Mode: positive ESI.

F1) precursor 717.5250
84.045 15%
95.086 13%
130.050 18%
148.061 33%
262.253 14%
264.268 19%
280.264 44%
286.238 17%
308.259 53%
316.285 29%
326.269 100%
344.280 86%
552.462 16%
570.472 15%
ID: By mass alone: 130.050 C5H8NO3+, 95.086 C7H11+, 84.045 C4H6NO+. Ranked ion formulas (unconfirmed): C38H73N2O10+, score 0.23. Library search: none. It comes off at 8.8 min.

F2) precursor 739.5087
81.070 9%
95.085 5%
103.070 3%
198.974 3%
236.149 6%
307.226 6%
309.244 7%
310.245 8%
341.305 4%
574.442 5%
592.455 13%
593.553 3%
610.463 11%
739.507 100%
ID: By mass alone: 95.085 C7H11+, 81.070 C6H9+. No confident formula. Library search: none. It comes off at 8.9 min.

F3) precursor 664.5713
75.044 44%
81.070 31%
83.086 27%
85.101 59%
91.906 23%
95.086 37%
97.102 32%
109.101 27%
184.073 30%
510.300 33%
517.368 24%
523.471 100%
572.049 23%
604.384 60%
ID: By mass alone: 109.101 C8H13+, 97.102 C7H13+, 95.086 C7H11+, 85.101 C6H13+, 83.086 C6H11+, 81.070 C6H9+, 75.044 C3H7O2+. No confident formula. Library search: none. It comes off at 8.9 min.

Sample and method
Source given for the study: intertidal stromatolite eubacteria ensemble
Mass spectrometer: Q Exactive
Preparation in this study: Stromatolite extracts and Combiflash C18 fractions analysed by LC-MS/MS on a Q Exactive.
Flag: 3
Setting: intertidal pool
Material: stromatolite
Data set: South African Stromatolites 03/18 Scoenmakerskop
